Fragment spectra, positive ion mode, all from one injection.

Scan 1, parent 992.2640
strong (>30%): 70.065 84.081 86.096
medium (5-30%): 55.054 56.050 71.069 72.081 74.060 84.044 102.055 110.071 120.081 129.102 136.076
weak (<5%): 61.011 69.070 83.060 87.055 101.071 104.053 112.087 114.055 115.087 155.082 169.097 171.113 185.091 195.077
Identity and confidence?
Small ions: 136.076 C8H10NO+, 110.071 C5H8N3+, 102.055 C4H8NO2+, 86.096 C5H12N+, 84.081 C5H10N+, 84.044 C4H6NO+, 74.060 C3H8NO+, 72.081 C4H10N+, 70.065 C4H8N+, 56.050 C3H6N+, 55.054 C4H7+. No formula scored well. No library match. Elutes at 4.8 min.

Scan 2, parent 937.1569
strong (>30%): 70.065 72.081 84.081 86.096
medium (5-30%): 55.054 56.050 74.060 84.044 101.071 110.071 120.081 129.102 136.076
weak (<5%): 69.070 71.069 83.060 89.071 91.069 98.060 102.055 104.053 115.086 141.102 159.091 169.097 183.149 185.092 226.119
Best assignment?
Small ions: 136.076 C8H10NO+, 110.071 C5H8N3+, 101.071 C4H9N2O+, 86.096 C5H12N+, 84.081 C5H10N+, 84.044 C4H6NO+, 74.060 C3H8NO+, 72.081 C4H10N+, 70.065 C4H8N+, 56.050 C3H6N+, 55.054 C4H7+. No formula scored well. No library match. Elutes at 4.8 min.

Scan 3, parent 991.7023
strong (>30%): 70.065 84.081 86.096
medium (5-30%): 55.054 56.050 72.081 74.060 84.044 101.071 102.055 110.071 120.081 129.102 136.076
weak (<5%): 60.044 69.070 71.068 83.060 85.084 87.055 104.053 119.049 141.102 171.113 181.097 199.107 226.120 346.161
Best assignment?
Small ions: 136.076 C8H10NO+, 110.071 C5H8N3+, 102.055 C4H8NO2+, 101.071 C4H9N2O+, 86.096 C5H12N+, 84.081 C5H10N+, 84.044 C4H6NO+, 74.060 C3H8NO+, 72.081 C4H10N+, 70.065 C4H8N+, 56.050 C3H6N+, 55.054 C4H7+. No formula scored well. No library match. Elutes at 4.8 min.

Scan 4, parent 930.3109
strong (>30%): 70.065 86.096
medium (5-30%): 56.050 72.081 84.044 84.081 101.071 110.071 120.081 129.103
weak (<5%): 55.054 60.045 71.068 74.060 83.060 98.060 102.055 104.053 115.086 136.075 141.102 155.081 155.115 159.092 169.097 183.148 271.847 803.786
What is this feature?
Small ions: 110.071 C5H8N3+, 101.071 C4H9N2O+, 86.096 C5H12N+, 84.081 C5H10N+, 84.044 C4H6NO+, 72.081 C4H10N+, 70.065 C4H8N+, 56.050 C3H6N+. No formula scored well. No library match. Elutes at 4.8 min.

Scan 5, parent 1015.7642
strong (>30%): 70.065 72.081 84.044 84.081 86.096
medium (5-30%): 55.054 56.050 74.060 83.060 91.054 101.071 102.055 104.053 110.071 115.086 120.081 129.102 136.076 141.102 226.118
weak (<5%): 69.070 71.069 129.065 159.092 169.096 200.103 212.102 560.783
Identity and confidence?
Small ions: 141.102 C7H13N2O+, 136.076 C8H10NO+, 115.086 C5H11N2O+, 110.071 C5H8N3+, 102.055 C4H8NO2+, 101.071 C4H9N2O+, 91.054 C7H7+, 86.096 C5H12N+, 84.081 C5H10N+, 84.044 C4H6NO+, 83.060 C4H7N2+, 74.060 C3H8NO+, 72.081 C4H10N+, 70.065 C4H8N+, 56.050 C3H6N+, 55.054 C4H7+. No formula scored well. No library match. Elutes at 4.8 min.

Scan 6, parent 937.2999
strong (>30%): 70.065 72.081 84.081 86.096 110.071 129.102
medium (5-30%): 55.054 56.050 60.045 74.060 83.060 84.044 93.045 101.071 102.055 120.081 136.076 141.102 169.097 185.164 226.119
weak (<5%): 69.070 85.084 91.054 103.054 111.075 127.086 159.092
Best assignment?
Small ions: 169.097 C8H13N2O2+, 141.102 C7H13N2O+, 136.076 C8H10NO+, 110.071 C5H8N3+, 102.055 C4H8NO2+, 101.071 C4H9N2O+, 93.045 C5H5N2+, 86.096 C5H12N+, 84.081 C5H10N+, 84.044 C4H6NO+, 83.060 C4H7N2+, 74.060 C3H8NO+, 72.081 C4H10N+, 70.065 C4H8N+, 60.045 C2H6NO+, 56.050 C3H6N+, 55.054 C4H7+. No formula scored well. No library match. Elutes at 4.8 min.

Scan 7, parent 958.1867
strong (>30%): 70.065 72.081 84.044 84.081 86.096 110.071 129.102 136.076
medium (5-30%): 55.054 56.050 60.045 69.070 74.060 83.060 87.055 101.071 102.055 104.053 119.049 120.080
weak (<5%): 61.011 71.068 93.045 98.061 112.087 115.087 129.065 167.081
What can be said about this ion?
Small ions: 136.076 C8H10NO+, 110.071 C5H8N3+, 102.055 C4H8NO2+, 101.071 C4H9N2O+, 87.055 C3H7N2O+, 86.096 C5H12N+, 84.081 C5H10N+, 84.044 C4H6NO+, 83.060 C4H7N2+, 74.060 C3H8NO+, 72.081 C4H10N+, 70.065 C4H8N+, 69.070 C5H9+, 60.045 C2H6NO+, 56.050 C3H6N+, 55.054 C4H7+. No formula scored well. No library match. Elutes at 4.8 min.

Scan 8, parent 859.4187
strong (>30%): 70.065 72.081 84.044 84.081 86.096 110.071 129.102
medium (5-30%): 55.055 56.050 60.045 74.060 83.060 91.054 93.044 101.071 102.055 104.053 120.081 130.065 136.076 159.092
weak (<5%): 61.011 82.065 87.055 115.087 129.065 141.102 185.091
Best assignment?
Small ions: 159.092 C10H11N2+, 136.076 C8H10NO+, 130.065 C9H8N+, 110.071 C5H8N3+, 102.055 C4H8NO2+, 101.071 C4H9N2O+, 93.044 C5H5N2+, 91.054 C7H7+, 86.096 C5H12N+, 84.081 C5H10N+, 84.044 C4H6NO+, 83.060 C4H7N2+, 74.060 C3H8NO+, 72.081 C4H10N+, 70.065 C4H8N+, 60.045 C2H6NO+, 56.050 C3H6N+, 55.055 C4H7+. No formula scored well. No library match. Elutes at 4.8 min.

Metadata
Organism or sample type: Mus musculus
MS platform: Q Exactive
Extract: 70% methanol
Study: BAAT knockout mouse metabolome
